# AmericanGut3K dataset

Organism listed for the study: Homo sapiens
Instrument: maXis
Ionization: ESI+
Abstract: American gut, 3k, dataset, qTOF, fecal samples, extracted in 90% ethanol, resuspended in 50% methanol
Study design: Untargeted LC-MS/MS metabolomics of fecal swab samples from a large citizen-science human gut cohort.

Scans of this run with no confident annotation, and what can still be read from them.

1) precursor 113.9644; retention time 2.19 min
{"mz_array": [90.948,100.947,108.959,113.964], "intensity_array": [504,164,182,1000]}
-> Probably not a sample metabolite as such: iron adduct ion, FeC2H4NO+.

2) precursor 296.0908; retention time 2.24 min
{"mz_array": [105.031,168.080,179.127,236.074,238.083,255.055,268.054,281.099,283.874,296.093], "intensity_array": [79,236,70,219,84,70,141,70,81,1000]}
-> Ion formula probably C17H14NO4+. This scan alone may not settle the call.

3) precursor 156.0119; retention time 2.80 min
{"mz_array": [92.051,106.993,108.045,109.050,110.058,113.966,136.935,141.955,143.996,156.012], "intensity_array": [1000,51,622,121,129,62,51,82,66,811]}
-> Ion formula probably C6H6NO2S+. This scan alone may not settle the call.

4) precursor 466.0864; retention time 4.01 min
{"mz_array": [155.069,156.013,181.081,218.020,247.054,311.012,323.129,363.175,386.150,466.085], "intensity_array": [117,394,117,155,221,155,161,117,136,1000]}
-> Ion formula probably C18H20N5O6S2+. This scan alone may not settle the call.
Candidates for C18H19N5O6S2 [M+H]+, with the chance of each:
- COc1cc(NS(=O)(=O)c2ccc(NS(=O)(=O)c3ccc(N)cc3)cc2)nc(OC)n1 0.14
- COc1ncnc(NS(=O)(=O)c2ccc(NS(=O)(=O)c3ccc(N)cc3)cc2)c1OC 0.13
- other 0.73
Peaks:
- 466.085 C18H20N5O6S2+ (precursor)
- 181.081 C5H13N2O5+
- 155.069 C6H9N3O2+•

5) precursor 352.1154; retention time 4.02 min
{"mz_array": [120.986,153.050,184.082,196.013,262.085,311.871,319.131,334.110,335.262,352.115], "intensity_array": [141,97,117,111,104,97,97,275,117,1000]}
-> Ion formula probably C20H18NO5+. This scan alone may not settle the call.

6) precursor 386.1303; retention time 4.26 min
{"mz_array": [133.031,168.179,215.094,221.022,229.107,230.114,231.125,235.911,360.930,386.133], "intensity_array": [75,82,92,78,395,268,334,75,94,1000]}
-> No annotation.

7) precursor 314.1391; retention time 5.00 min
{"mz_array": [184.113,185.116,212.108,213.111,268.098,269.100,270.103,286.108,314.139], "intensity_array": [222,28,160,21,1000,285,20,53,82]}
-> [M+H]+ of C18H19NO4, probably Coumarin 314, CCOC(=O)c1cc2cc3c4c(c2oc1=O)CCCN4CCC3. Class: Coumarins and derivatives.
Candidates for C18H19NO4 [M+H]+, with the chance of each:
- Coumarin 314, CCOC(=O)c1cc2cc3c4c(c2oc1=O)CCCN4CCC3 0.88
- other 0.12
Peaks:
- 314.139 C18H20NO4+ (precursor)
- 286.108 C16H16NO4+ (C2H4 lost)
- 268.098 C16H14NO3+ (C2H6O lost)
- 212.108 C14H14NO+
- 184.113 C13H14N+

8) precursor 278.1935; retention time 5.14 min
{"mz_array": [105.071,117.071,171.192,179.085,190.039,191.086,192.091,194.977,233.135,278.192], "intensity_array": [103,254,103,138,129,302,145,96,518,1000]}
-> Neutral losses: C2H7N to 233.135. Low-mass fragments fit 117.071 C9H9+, 105.071 C8H9+.

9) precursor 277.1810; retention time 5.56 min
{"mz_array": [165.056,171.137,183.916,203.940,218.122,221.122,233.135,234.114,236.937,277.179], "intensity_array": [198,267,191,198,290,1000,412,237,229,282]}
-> Ion formula probably C17H25O3+. This scan alone may not settle the call. Some main peaks are unassigned, so the spectrum may be mixed.

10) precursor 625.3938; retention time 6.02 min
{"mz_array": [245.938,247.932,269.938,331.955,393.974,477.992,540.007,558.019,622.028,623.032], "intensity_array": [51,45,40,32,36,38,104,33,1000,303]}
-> Ion formula probably C34H57O10+. The call may need more than this one scan. Some main peaks are unassigned, so the spectrum may be mixed.

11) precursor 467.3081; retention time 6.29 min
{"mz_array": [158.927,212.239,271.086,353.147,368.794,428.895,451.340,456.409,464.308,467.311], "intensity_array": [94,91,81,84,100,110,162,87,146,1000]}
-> Ion formula probably C23H44N2NaO6+. This ion alone may not settle the call.

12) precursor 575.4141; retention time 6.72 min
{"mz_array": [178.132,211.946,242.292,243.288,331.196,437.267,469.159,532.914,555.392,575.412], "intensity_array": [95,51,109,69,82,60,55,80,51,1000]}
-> Ion formula probably C29H60NaO9+. This ion alone may not settle the call.

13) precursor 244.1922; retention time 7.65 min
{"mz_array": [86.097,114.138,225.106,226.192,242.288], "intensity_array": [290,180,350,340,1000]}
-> Ion formula probably C13H26NO3+. This scan alone may not settle the call.

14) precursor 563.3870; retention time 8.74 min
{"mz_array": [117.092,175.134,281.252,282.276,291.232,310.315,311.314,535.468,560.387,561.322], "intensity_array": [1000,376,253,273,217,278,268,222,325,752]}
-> Low-mass fragments fit 117.092 C6H13O2+.

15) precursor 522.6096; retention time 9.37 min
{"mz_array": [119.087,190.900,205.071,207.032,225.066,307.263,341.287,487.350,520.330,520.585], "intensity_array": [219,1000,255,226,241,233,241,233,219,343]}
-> No annotation.

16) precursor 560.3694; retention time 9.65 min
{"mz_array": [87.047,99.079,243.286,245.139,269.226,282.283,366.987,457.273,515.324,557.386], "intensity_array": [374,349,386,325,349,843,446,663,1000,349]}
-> Unknown.
